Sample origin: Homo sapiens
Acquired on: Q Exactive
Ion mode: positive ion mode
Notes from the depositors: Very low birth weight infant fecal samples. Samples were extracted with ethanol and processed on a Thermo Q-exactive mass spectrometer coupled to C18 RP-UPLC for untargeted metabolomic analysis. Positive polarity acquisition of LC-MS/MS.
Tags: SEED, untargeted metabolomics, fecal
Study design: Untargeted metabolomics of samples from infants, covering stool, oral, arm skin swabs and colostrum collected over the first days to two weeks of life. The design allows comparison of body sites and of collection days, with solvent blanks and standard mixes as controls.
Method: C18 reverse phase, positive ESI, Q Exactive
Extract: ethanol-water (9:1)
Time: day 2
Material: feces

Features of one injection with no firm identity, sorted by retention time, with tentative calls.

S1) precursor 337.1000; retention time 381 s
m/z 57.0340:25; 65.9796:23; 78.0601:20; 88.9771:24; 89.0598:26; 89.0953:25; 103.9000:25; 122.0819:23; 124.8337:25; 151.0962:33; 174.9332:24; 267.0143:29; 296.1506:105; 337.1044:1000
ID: Fragments with one fitting formula: 122.0819 C4H12NO3+, 89.0953 C5H13O+, 89.0598 C4H9O2+, 57.0340 C3H5O+. Formula: undetermined. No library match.

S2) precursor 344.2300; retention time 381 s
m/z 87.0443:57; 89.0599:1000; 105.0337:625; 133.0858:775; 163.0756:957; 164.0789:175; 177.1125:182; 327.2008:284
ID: Likely heptaethylene glycol, OCCOCCOCCOCCOCCOCCOCCO (C14H30O8, [M+NH4]+). Likely class: Organooxygen compounds. Confidence 0.89.
Peak formulas, by exact mass: 87.0443: C4H7O2+ | 89.0599: C4H9O2+ | 105.0337: C7H5O+ | 133.0858: C6H13O3+ | 163.0756: C10H11O2+ | 177.1125: C8H17O4+ | 327.2008: C14H31O8+ (NH3 lost)
Possible structures for C14H30O8 [M+NH4]+ (probability): 89% heptaethylene glycol, OCCOCCOCCOCCOCCOCCOCCO | 11% none of these

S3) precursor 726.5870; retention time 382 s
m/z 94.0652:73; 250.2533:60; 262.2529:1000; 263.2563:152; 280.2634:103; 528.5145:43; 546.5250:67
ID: Tentatively the lipid HexCer 36:2;O2 (C42H79NO8, [M+H]+). Confidence 0.62.
Peak formulas, by exact mass: 94.0652: C6H8N+ | 250.2533: C17H32N+ | 262.2529: C18H32N+ | 280.2634: C18H34NO+ | 528.5145: C36H66NO+ | 546.5250: C36H68NO2+

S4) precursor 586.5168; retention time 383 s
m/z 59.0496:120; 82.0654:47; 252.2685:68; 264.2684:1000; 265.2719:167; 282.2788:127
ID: Tentatively the lipid Cer 38:5;O2 (C38H67NO3, [M+H]+). Confidence 0.54.
Peak formulas, by exact mass: 59.0496: C3H7O+ | 82.0654: C5H8N+ | 252.2685: C17H34N+ | 264.2684: C18H34N+ | 282.2788: C18H36NO+

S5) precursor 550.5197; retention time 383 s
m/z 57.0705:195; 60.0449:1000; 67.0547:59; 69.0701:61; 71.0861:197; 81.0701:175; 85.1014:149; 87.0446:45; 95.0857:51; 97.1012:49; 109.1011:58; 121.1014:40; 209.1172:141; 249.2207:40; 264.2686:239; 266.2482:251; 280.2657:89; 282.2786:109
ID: C35H68NO3+; most likely C35H69NO4 as [M+H-H2O]+. No structure assigned. Confidence 0.75.
Peak formulas, by exact mass: 57.0705: C4H9+ | 60.0449: C2H6NO+ | 67.0547: C5H7+ | 69.0701: C5H9+ | 71.0861: C5H11+ | 81.0701: C6H9+ | 85.1014: C6H13+ | 87.0446: C4H7O2+ | 95.0857: C7H11+ | 97.1012: C7H13+ | 109.1011: C8H13+ | 121.1014: C9H13+ | 209.1172: C12H17O3+ | 249.2207: C17H29O+ | 264.2686: C18H34N+ | 266.2482: C17H32NO+ | 282.2786: C18H36NO+

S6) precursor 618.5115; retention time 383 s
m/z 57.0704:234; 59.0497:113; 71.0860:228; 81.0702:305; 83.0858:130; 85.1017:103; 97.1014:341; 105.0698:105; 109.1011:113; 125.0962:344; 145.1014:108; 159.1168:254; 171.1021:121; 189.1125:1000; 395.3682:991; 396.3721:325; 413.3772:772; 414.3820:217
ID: C38H68NO5+; most likely C38H64O5 as [M+NH4]+. No structure assigned. Confidence 0.74.
Peak formulas, by exact mass: 57.0704: C4H9+ | 59.0497: C3H7O+ | 71.0860: C5H11+ | 81.0702: C6H9+ | 83.0858: C6H11+ | 85.1017: C6H13+ | 97.1014: C7H13+ | 105.0698: C8H9+ | 109.1011: C8H13+ | 125.0962: C8H13O+ | 145.1014: C11H13+ | 159.1168: C12H15+ | 171.1021: C9H15O3+ | 189.1125: C9H17O4+ | 395.3682: C29H47+ | 413.3772: C29H49O+

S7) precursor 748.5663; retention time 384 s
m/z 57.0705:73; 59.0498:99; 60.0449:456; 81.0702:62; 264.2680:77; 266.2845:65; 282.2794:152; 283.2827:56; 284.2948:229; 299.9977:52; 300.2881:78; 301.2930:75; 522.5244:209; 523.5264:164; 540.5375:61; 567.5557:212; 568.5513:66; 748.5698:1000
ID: Tentatively the lipid HexCer 36:2;O2 (C42H79NO8, [M+Na]+). Another ion of the same compound would help confirm this. Confidence 0.53.
Peak formulas, by exact mass: 57.0705: C4H9+ | 59.0498: C3H7O+ | 60.0449: C2H6NO+ | 81.0702: C6H9+ | 266.2845: C18H36N+ | 282.2794: C18H36NO+ | 284.2948: C18H38NO+ | 300.2881: C18H38NO2+ | 522.5244: C34H68NO2+ | 523.5264: C38H67+ | 540.5375: C34H70NO3+ | 748.5698: C42H79NNaO8+ precursor

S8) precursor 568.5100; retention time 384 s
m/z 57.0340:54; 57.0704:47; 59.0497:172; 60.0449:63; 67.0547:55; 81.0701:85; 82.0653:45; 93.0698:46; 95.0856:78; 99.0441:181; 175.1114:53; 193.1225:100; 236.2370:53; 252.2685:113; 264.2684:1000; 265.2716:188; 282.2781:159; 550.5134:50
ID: Tentatively the lipid Cer 38:5;O2 (C38H67NO3, [M+H-H2O]+). Confidence 0.67.
Peak formulas, by exact mass: 57.0340: C3H5O+ | 57.0704: C4H9+ | 59.0497: C3H7O+ | 60.0449: C2H6NO+ | 67.0547: C5H7+ | 81.0701: C6H9+ | 82.0653: C5H8N+ | 93.0698: C7H9+ | 95.0856: C7H11+ | 99.0441: C5H7O2+ | 175.1114: C12H15O+ | 193.1225: C12H17O2+ | 236.2370: C16H30N+ | 252.2685: C17H34N+ | 264.2684: C18H34N+ | 282.2781: C18H36NO+

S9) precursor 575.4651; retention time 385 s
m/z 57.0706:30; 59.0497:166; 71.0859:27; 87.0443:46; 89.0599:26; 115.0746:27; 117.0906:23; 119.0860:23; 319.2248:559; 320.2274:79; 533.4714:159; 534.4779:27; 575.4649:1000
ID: Tentative composition C34H64NaO5+. Another ion of the same compound would help confirm this. Confidence 0.77.
Peak formulas, by exact mass: 57.0706: C4H9+ | 59.0497: C3H7O+ | 71.0859: C5H11+ | 87.0443: C4H7O2+ | 115.0746: C6H11O2+ | 117.0906: C6H13O2+ | 119.0860: C9H11+ | 319.2248: C18H32NaO3+ | 575.4649: C34H64NaO5+ precursor

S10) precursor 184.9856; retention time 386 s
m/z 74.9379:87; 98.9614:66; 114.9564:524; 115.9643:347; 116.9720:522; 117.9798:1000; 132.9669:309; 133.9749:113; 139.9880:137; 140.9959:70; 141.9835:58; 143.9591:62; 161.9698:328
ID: Likely inorganic or metal-containing ion. Confidence 0.80.

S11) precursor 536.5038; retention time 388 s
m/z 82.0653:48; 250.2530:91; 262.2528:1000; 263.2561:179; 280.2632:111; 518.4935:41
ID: Tentatively the lipid Cer 34:2;O2 (C34H65NO3, [M+H]+). Confidence 0.54.
Peak formulas, by exact mass: 82.0653: C5H8N+ | 250.2530: C17H32N+ | 262.2528: C18H32N+ | 280.2632: C18H34NO+ | 518.4935: C34H64NO2+ (H2O lost)

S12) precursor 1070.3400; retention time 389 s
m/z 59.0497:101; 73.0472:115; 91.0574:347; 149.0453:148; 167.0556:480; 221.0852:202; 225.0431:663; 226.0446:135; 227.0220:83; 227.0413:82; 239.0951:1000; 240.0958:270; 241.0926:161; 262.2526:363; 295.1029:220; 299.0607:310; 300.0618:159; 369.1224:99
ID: Likely siloxane background ion. Confidence 0.95.

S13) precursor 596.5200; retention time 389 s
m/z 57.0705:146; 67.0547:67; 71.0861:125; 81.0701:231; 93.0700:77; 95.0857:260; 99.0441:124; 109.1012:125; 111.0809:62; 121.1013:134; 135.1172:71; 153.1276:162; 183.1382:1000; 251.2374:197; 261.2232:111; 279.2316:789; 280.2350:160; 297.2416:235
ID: Fragments with one fitting formula: 135.1172 C10H15+, 121.1013 C9H13+, 111.0809 C7H11O+, 109.1012 C8H13+, 95.0857 C7H11+, 93.0700 C7H9+, 81.0701 C6H9+, 71.0861 C5H11+, 67.0547 C5H7+, 57.0705 C4H9+. Formula: undetermined. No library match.

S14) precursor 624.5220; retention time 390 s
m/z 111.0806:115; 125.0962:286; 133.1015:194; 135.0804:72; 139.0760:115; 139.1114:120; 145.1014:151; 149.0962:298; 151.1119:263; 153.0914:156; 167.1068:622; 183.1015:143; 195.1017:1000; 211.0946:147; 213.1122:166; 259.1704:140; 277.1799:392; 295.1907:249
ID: Tentative composition C37H70NO6+. Confidence 0.52.
Peak formulas, by exact mass: 111.0806: C7H11O+ | 125.0962: C8H13O+ | 133.1015: C10H13+ | 135.0804: C9H11O+ | 139.0760: C8H11O2+ | 139.1114: C9H15O+ | 145.1014: C11H13+ | 149.0962: C10H13O+ | 151.1119: C10H15O+ | 153.0914: C9H13O2+ | 167.1068: C10H15O2+ | 183.1015: C10H15O3+ | 195.1017: C11H15O3+ | 213.1122: C11H17O4+ | 259.1704: C17H23O2+ | 277.1799: C17H25O3+ | 295.1907: C17H27O4+

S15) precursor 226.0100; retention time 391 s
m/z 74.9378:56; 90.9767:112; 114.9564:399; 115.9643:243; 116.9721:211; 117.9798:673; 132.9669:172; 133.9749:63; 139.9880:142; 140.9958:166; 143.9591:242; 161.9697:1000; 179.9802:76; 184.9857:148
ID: Likely inorganic or metal-containing ion. Confidence 0.80.

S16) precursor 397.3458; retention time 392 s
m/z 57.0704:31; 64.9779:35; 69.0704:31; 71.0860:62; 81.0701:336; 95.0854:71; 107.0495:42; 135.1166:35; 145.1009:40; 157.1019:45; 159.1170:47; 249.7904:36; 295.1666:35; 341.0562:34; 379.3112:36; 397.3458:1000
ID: Tentative composition C28H45O+. Confidence 0.75.
Peak formulas, by exact mass: 57.0704: C4H9+ | 69.0704: C5H9+ | 71.0860: C5H11+ | 81.0701: C6H9+ | 95.0854: C7H11+ | 107.0495: C7H7O+ | 135.1166: C10H15+ | 145.1009: C11H13+ | 157.1019: C12H13+ | 159.1170: C12H15+ | 397.3458: C28H45O+ precursor
Possible structures for C28H44O [M+H]+ (probability): 13% CC(C)CCCC(C)C1CCC2C3CC45C=CC(=O)C4CCC5(C)C3CCC12C | 12% campesta-3,5-dien-7-one, CC(C)C(C)CCC(C)C1CCC2C3C(=O)C=C4C=CCCC4(C)C3CCC12C | 4% CC(C)CCCC(C)C1CCC2C3C=CC4=CC(C=O)CCC4(C)C3CCC12C | 71% none of these

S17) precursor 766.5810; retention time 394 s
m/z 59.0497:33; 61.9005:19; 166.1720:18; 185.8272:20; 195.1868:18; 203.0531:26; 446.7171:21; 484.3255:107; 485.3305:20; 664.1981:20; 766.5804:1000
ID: Tentative composition C42H81NNaO9+. This scan alone may not settle the call. Confidence 0.70.
Peak formulas, by exact mass: 59.0497: C3H7O+ | 203.0531: C6H12NaO6+ | 766.5804: C42H81NNaO9+ precursor

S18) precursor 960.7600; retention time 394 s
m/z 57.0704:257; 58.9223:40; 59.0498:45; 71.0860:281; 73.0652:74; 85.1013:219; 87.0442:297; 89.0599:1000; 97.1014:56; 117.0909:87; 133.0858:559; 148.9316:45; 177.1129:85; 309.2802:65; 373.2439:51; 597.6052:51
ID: C50H106NO15+; most likely C50H102O15 as [M+NH4]+. No structure assigned. Confidence 0.88.
Peak formulas, by exact mass: 57.0704: C4H9+ | 59.0498: C3H7O+ | 71.0860: C5H11+ | 73.0652: C4H9O+ | 85.1013: C6H13+ | 87.0442: C4H7O2+ | 89.0599: C4H9O2+ | 97.1014: C7H13+ | 117.0909: C6H13O2+ | 133.0858: C6H13O3+ | 177.1129: C8H17O4+ | 309.2802: C20H37O2+
Possible structures for C50H102O15 [M+NH4]+ (probability): 15% CCCCCCCCCCCCCCCCCCCCCCOCCOCCOCCOCCOCCOCCOCCOCCOCCOCCOCCOCCOCCOCCO (in silico) | 85% none of these

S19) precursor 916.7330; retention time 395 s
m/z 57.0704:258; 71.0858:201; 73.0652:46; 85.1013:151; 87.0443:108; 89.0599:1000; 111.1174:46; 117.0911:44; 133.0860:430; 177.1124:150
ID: Tentative composition C59H98NO6+. This scan alone may not settle the call. Confidence 0.74.
Peak formulas, by exact mass: 57.0704: C4H9+ | 71.0858: C5H11+ | 73.0652: C4H9O+ | 85.1013: C6H13+ | 87.0443: C4H7O2+ | 111.1174: C8H15+ | 117.0911: C6H13O2+

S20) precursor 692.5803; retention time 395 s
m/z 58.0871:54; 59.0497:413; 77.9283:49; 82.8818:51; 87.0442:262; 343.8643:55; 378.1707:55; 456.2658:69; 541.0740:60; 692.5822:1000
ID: Fragments with one fitting formula: 87.0442 C4H7O2+, 59.0497 C3H7O+. Ranked ion formulas (unconfirmed): C42H78NO6+ (score 0.34, explains 49%). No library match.

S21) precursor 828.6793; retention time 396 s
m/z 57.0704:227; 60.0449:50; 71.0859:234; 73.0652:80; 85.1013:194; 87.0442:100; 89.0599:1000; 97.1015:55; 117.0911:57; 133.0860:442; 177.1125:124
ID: Tentative composition C44H94NO12+. Confidence 0.69.
Peak formulas, by exact mass: 57.0704: C4H9+ | 71.0859: C5H11+ | 73.0652: C4H9O+ | 85.1013: C6H13+ | 87.0442: C4H7O2+ | 97.1015: C7H13+ | 117.0911: C6H13O2+
Possible structures for C44H90O12 [M+NH4]+ (probability): 17% CCCCCCCCCCCCCCCCCCCCCCOCCOCCOCCOCCOCCOCCOCCOCCOCCOCCOCCO (in silico) | 83% none of these

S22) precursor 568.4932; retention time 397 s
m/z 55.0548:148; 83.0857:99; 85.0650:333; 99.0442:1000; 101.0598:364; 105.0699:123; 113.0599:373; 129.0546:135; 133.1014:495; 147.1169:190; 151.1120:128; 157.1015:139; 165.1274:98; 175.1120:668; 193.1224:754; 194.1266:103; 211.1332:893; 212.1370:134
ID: Ranked ion formulas (unconfirmed): C34H66NO5+ (score 0.65, explains 91%). The first would be C34H62O5 as [M+NH4]+. Assuming C34H66NO5+: peaks explained: 211.1332 C12H19O3+, 193.1224 C12H17O2+, 175.1120 C12H15O+, 165.1274 C11H17O+, 157.1015 C12H13+, 151.1120 C10H15O+, 147.1169 C11H15+, 133.1014 C10H13+, 129.0546 C6H9O3+, 113.0599 C6H9O2+, 105.0699 C8H9+, 101.0598 C5H9O2+, 99.0442 C5H7O2+, 85.0650 C5H9O+, 83.0857 C6H11+, 55.0548 C4H7+. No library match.

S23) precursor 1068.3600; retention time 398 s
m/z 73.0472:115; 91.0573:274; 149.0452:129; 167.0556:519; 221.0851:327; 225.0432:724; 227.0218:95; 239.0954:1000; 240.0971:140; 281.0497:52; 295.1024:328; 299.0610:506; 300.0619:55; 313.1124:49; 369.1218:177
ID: Likely siloxane background ion. Confidence 0.95.

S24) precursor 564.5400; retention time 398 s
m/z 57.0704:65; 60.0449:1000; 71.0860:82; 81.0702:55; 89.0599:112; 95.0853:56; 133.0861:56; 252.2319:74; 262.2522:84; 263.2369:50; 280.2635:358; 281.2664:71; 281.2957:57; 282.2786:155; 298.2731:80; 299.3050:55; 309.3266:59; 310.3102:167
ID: Fragments with one fitting formula: 95.0853 C7H11+, 89.0599 C4H9O2+, 81.0702 C6H9+, 71.0860 C5H11+, 60.0449 C2H6NO+, 57.0704 C4H9+. Formula: undetermined. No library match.

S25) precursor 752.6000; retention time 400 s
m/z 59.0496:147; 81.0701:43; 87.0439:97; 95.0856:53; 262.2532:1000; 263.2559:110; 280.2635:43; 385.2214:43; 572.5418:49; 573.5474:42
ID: Likely the lipid HexCer 38:3;O2 (C44H81NO8, [M+H]+). Confidence 0.72.
Peak formulas, by exact mass: 59.0496: C3H7O+ | 81.0701: C6H9+ | 87.0439: C4H7O2+ | 95.0856: C7H11+ | 262.2532: C18H32N+ | 280.2635: C18H34NO+ | 385.2214: C20H33O7+ | 572.5418: C38H70NO2+ | 573.5474: C35H73O5+
